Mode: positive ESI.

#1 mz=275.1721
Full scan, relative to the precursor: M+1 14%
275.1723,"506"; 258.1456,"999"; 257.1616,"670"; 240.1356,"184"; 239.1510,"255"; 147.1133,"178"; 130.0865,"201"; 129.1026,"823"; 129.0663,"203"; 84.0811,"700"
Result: Tentatively Gln-Lys, NCCCCC(NC(=O)C(N)CCC(N)=O)C(=O)O or a related isomer (C11H22N4O4, [M+H]+). Class: Carboxylic acids and derivatives. Estimated probability 0.64. Eluted at 9.9 min. Collision energy 30.
Fragment ions: 84.0811: C5H10N+ (loss of C6H13N3O4); 129.0663: C5H9N2O2+ (loss of C6H14N2O2); 129.1026: C6H13N2O+ (loss of C5H10N2O3); 130.0865: C6H12NO2+ (loss of C5H11N3O2); 147.1133: C6H15N2O2+ (loss of C5H8N2O2); 239.1510: C11H19N4O2+ (loss of 2 H2O); 240.1356: C11H18N3O3+ (loss of H2O + NH3); 257.1616: C11H21N4O3+ (loss of H2O); 258.1456: C11H20N3O4+ (loss of NH3); 275.1723: precursor
Chance of each structure for C11H22N4O4 [M+H]+: 64% Gln-Lys, NCCCCC(NC(=O)C(N)CCC(N)=O)C(=O)O; 4% Lys-Gln, NCCCCC(N)C(=O)NC(CCC(N)=O)C(=O)O; 32% not listed

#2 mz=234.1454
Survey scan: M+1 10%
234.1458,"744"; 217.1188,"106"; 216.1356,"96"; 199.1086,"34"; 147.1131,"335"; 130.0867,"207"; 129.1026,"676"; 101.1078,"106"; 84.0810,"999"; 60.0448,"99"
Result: Likely Seryl-lysine, NCCCCC(NC(=O)C(N)CO)C(=O)O or a close isomer (C9H19N3O4, [M+H]+). Class: Carboxylic acids and derivatives. Estimated probability 0.78. Eluted at 10.0 min. Collision energy 30.
Fragment ions: 60.0448: C2H6NO+ (loss of C7H14N2O3); 84.0810: C5H10N+ (loss of C4H10N2O4); 101.1078: C5H13N2+ (loss of C4H7NO4); 129.1026: C6H13N2O+ (loss of C3H7NO3); 130.0867: C6H12NO2+ (loss of C3H8N2O2); 147.1131: C6H15N2O2+ (loss of C3H5NO2); 216.1356: C9H18N3O3+ (loss of H2O); 217.1188: C9H17N2O4+ (loss of NH3); 234.1458: precursor
Chance of each structure for C9H19N3O4 [M+H]+: 78% Seryl-lysine, NCCCCC(NC(=O)C(N)CO)C(=O)O; 22% not listed

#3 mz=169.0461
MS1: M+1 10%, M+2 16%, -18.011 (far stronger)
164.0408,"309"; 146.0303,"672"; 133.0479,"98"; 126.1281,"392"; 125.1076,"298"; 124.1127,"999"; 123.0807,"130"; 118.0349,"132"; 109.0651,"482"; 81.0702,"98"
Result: Not annotated. Eluted at 10.1 min. Collision energy 30.

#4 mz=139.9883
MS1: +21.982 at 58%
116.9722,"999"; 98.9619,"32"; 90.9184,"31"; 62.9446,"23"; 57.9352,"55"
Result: Likely inorganic or metal-containing ion. Estimated probability 0.80. Eluted at 9.8 min. Collision energy 30.

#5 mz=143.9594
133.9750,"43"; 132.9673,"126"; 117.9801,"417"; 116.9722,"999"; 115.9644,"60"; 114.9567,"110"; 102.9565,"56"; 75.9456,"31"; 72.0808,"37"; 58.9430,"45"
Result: Likely inorganic or metal-containing ion. Estimated probability 0.80. Eluted at 9.8 min. Collision energy 30.

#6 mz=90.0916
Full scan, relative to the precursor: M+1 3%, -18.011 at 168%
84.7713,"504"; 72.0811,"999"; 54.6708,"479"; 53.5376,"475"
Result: The ion is C4H12NO+. A better scan would help confirm this. Eluted at 9.7 min. Collision energy 30.

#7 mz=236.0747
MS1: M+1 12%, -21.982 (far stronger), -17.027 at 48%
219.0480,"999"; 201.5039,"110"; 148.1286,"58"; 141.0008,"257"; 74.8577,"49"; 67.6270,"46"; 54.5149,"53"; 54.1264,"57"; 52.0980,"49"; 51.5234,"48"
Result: Tentative composition C12H14NO2S+. Estimated probability 0.89. Eluted at 9.8 min. Collision energy 30.
Fragment ions: 141.0008: C6H5O2S+ (loss of C6H9N); 219.0480: C12H11O2S+ (loss of NH3)

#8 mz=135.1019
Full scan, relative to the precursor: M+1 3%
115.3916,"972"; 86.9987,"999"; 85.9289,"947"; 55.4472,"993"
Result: Tentative composition C6H15O3+. A better scan would help confirm this. Much of the strong signal is not assigned to this ion. Eluted at 10.0 min. Collision energy 30.

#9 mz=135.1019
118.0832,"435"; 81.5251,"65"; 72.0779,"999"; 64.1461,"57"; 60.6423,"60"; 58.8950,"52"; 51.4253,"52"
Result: Tentative composition C6H15O3+. Much of the strong signal is not assigned to this ion. The spectrum may be mixed. Eluted at 9.8 min. Collision energy 30.

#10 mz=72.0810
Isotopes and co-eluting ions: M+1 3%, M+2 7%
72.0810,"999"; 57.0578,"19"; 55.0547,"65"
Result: The ion is C4H10N+. Estimated probability 1.00. Eluted at 9.9 min. Collision energy 30.
Fragment ions: 55.0547: C4H7+ (loss of NH3); 72.0810: precursor

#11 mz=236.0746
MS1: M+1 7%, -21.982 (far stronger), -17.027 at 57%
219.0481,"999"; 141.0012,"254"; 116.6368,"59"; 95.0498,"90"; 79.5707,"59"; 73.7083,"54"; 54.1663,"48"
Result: C12H10O2S, seen as [M+NH4]+; assigned to Diphenylsulfone, O=S(=O)(c1ccccc1)c1ccccc1. Class: Benzene and substituted derivatives. Estimated probability 0.95. Eluted at 9.7 min. Collision energy 30.
Fragment ions: 95.0498: C6H7O+ (loss of C6H7NOS); 141.0012: C6H5O2S+ (loss of C6H9N); 219.0481: C12H11O2S+ (loss of NH3)
Chance of each structure for C12H10O2S [M+NH4]+: 95% Diphenylsulfone, O=S(=O)(c1ccccc1)c1ccccc1; 5% not listed

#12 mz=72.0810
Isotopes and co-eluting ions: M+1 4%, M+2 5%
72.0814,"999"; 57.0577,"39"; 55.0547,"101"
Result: Likely formula C4H9N ([M+H]+, ion C4H10N+). Estimated probability 0.92. Eluted at 9.7 min. Collision energy 30.
Fragment ions: 55.0547: C4H7+ (loss of NH3); 72.0814: precursor
Chance of each structure: 25% Pyrrolidine, C1CCNC1 as [M+H]+; 5% 1-amino-2-methylpropan-2-ol, CC(C)(O)CN as [M+H-H2O]+; 70% not listed

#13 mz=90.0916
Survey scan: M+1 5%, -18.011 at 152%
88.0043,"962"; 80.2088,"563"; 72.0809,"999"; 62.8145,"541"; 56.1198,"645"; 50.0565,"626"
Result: Likely formula C4H11NO ([M+H]+, ion C4H12NO+). Much of the strong signal is not assigned to this ion. Eluted at 9.9 min. Collision energy 30.

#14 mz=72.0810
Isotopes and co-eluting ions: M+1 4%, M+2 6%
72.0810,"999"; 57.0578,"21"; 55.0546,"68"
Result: The ion is C4H10N+. Estimated probability 1.00. Eluted at 9.8 min. Collision energy 30.
Fragment ions: 55.0546: C4H7+ (loss of NH3); 72.0810: precursor

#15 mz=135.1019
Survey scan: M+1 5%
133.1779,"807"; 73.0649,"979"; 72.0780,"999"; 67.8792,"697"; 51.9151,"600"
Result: Likely formula C6H14O3 ([M+H]+, ion C6H15O3+). Much of the strong signal is not assigned to this ion. Eluted at 10.0 min. Collision energy 30.

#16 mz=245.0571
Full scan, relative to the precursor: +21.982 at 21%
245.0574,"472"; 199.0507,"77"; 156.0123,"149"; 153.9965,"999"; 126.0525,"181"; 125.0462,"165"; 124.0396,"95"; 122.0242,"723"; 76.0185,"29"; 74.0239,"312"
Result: Small ions: 124.0396 C6H6NO2+, 74.0239 C2H4NO2+. Eluted at 10.0 min. Collision energy 30.

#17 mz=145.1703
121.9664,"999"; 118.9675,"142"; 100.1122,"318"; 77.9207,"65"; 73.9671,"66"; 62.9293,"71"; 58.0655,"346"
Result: Likely formula C8H20N2 ([M+H]+, ion C8H21N2+). Much of the strong signal is not assigned to this ion. The spectrum may be mixed. Eluted at 9.9 min. Collision energy 30.

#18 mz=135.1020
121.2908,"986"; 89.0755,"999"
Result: Tentative composition C6H15O3+. A better scan would help confirm this. Much of the strong signal is not assigned to this ion. Eluted at 10.1 min. Collision energy 30.

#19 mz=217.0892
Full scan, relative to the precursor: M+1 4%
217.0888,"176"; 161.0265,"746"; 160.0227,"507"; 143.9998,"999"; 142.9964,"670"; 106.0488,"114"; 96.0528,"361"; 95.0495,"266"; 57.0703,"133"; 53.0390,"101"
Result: Probably not a sample metabolite as such: magnesium adduct ion, MgC4H16N3O4Na+. Estimated probability 0.55. Eluted at 10.0 min. Collision energy 30.

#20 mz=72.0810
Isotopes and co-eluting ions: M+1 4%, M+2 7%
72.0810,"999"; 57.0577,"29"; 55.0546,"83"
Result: Likely formula C4H9N ([M+H]+, ion C4H10N+). Estimated probability 0.92. Eluted at 9.8 min. Collision energy 30.
Fragment ions: 55.0546: C4H7+ (loss of NH3); 72.0810: precursor
Chance of each structure: 25% Pyrrolidine, C1CCNC1 as [M+H]+; 5% 1-amino-2-methylpropan-2-ol, CC(C)(O)CN as [M+H-H2O]+; 70% not listed

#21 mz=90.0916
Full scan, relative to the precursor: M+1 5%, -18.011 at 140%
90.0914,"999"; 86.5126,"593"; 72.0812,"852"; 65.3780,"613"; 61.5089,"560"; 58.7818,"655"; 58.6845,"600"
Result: The ion is C4H12NO+. A better scan would help confirm this. Much of the strong signal is not assigned to this ion. Eluted at 10.1 min. Collision energy 30.

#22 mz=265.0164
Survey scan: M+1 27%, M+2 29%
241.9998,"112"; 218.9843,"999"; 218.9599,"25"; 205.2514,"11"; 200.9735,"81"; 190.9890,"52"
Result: Likely metal adduct ion. Estimated probability 0.66. Eluted at 10.1 min. Collision energy 30.

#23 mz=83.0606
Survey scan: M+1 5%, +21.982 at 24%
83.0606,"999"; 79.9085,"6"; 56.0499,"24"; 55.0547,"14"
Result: Likely formula C4H6N2 ([M+H]+, ion C4H7N2+). Estimated probability 0.77. Eluted at 10.0 min. Collision energy 30.
Fragment ions: 56.0499: C3H6N+ (loss of HCN); 83.0606: precursor
Chance of each structure for C4H6N2 [M+H]+: 29% Fomepizole, Cc1cn[nH]c1; 4% 2-Methylimidazole, Cc1ncc[nH]1; 3% 1-Methylimidazole, Cn1ccnc1; 64% not listed

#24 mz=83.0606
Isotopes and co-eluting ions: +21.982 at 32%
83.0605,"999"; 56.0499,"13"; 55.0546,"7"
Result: Likely formula C4H6N2 ([M+H]+, ion C4H7N2+). Estimated probability 0.93. Eluted at 9.8 min. Collision energy 30.
Fragment ions: 56.0499: C3H6N+ (loss of HCN); 83.0605: precursor
Chance of each structure for C4H6N2 [M+H]+: 35% Fomepizole, Cc1cn[nH]c1; 5% 4-methylimidazole, Cc1cnc[nH]1; 4% N-methylpyrazole, Cn1cccn1; 3% 5-methyl-1H-pyrazole, Cc1ccn[nH]1; 3% 1-Methylimidazole, Cn1ccnc1; 50% not listed

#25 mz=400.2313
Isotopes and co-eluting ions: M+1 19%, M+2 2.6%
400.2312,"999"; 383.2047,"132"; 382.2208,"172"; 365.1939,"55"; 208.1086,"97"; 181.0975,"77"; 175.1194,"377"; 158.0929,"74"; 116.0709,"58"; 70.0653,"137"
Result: Tentatively glutaminylprolylarginine, NC(=O)CCC(N)C(=O)N1CCCC1C(=O)NC(CCCN=C(N)N)C(=O)O or a related isomer (C16H29N7O5, [M+H]+). Class: Polypeptides. Estimated probability 0.65. Eluted at 9.7 min. Collision energy 30.
Fragment ions: 70.0653: C4H8N+; 116.0709: C5H10NO2+; 158.0929: C6H12N3O2+; 175.1194: C6H15N4O2+; 181.0975: C9H13N2O2+; 208.1086: C10H14N3O2+ (loss of C6H16N4O3); 365.1939: C16H25N6O4+ (loss of H2O + NH3); 382.2208: C16H28N7O4+ (loss of H2O); 383.2047: C16H27N6O5+ (loss of NH3); 400.2312: precursor
Chance of each structure for C16H29N7O5 [M+H]+: 65% glutaminylprolylarginine, NC(=O)CCC(N)C(=O)N1CCCC1C(=O)NC(CCCN=C(N)N)C(=O)O; 35% not listed

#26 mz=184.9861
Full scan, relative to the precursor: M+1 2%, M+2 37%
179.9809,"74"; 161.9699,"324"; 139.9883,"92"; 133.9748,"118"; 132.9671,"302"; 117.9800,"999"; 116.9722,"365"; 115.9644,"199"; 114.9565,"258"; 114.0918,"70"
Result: Likely inorganic or metal-containing ion. Estimated probability 0.80. Eluted at 9.9 min. Collision energy 30.

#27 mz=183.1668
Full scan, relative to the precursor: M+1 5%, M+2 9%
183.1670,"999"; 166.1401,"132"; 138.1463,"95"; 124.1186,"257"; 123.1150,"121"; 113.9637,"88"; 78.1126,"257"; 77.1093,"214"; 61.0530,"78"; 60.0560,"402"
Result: Neutral losses: NH3 to 166.1401, CH3NO to 138.1463. Eluted at 9.7 min. Collision energy 30.

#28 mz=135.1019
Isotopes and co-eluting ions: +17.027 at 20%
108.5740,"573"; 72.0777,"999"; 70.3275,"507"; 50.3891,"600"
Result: Tentative composition C6H15O3+. A better scan would help confirm this. Much of the strong signal is not assigned to this ion. Eluted at 9.9 min. Collision energy 30.

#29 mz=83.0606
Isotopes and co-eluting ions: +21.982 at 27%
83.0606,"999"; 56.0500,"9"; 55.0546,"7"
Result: Likely formula C4H6N2 ([M+H]+, ion C4H7N2+). Estimated probability 0.93. Eluted at 9.8 min. Collision energy 30.
Fragment ions: 56.0500: C3H6N+ (loss of HCN); 83.0606: precursor
Chance of each structure for C4H6N2 [M+H]+: 35% Fomepizole, Cc1cn[nH]c1; 5% 4-methylimidazole, Cc1cnc[nH]1; 4% N-methylpyrazole, Cn1cccn1; 3% 5-methyl-1H-pyrazole, Cc1ccn[nH]1; 3% 1-Methylimidazole, Cn1ccnc1; 50% not listed

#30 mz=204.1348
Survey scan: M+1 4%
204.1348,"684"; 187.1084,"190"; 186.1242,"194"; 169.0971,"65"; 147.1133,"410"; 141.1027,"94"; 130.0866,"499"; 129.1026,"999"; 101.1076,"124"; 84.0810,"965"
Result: Tentatively GK dipeptide, NCCCCC(NC(=O)CN)C(=O)O or a related isomer (C8H17N3O3, [M+H]+). Class: Carboxylic acids and derivatives. Estimated probability 0.51. Eluted at 9.9 min. Collision energy 30.
Fragment ions: 84.0810: C5H10N+ (loss of C3H8N2O3); 101.1076: C5H13N2+ (loss of C3H5NO3); 129.1026: C6H13N2O+ (loss of C2H5NO2); 130.0866: C6H12NO2+ (loss of C2H6N2O); 141.1027: C7H13N2O+ (loss of CH5NO2); 147.1133: C6H15N2O2+ (loss of C2H3NO); 169.0971: C8H13N2O2+ (loss of H2O + NH3); 186.1242: C8H16N3O2+ (loss of H2O); 187.1084: C8H15N2O3+ (loss of NH3); 204.1348: precursor
Chance of each structure for C8H17N3O3 [M+H]+: 51% GK dipeptide, NCCCCC(NC(=O)CN)C(=O)O; 10% lysylglycine, NCCCCC(N)C(=O)NCC(=O)O; 39% not listed

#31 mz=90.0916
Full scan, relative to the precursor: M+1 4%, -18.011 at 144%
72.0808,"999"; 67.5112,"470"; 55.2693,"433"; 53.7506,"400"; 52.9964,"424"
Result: The ion is C4H12NO+. A better scan would help confirm this. Much of the strong signal is not assigned to this ion. Eluted at 10.0 min. Collision energy 30.

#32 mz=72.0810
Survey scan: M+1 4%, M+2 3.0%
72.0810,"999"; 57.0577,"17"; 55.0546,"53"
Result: The ion is C4H10N+. Estimated probability 1.00. Eluted at 10.1 min. Collision energy 30.
Fragment ions: 55.0546: C4H7+ (loss of NH3); 72.0810: precursor

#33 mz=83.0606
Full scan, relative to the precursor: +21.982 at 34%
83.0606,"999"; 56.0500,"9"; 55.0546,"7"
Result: Likely formula C4H6N2 ([M+H]+, ion C4H7N2+). Estimated probability 0.93. Eluted at 10.1 min. Collision energy 30.
Fragment ions: 56.0500: C3H6N+ (loss of HCN); 83.0606: precursor
Chance of each structure for C4H6N2 [M+H]+: 35% Fomepizole, Cc1cn[nH]c1; 5% 4-methylimidazole, Cc1cnc[nH]1; 4% N-methylpyrazole, Cn1cccn1; 3% 5-methyl-1H-pyrazole, Cc1ccn[nH]1; 3% 1-Methylimidazole, Cn1ccnc1; 50% not listed

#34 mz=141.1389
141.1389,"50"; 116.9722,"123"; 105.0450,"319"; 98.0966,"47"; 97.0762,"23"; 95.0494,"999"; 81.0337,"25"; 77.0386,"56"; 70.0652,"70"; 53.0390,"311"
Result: Likely formula C8H16N2 ([M+H]+, ion C8H17N2+). Much of the strong signal is not assigned to this ion. The spectrum may be mixed. Eluted at 9.8 min. Collision energy 30.

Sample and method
Organism or sample type: Homo sapiens
Mass spectrometer: Thermo Q Exactive Plus Orbitrap
This injection: time: time point 5; material: jejunum lumen supernatant; method: HILIC, positive mode; factor: Time point 5
Data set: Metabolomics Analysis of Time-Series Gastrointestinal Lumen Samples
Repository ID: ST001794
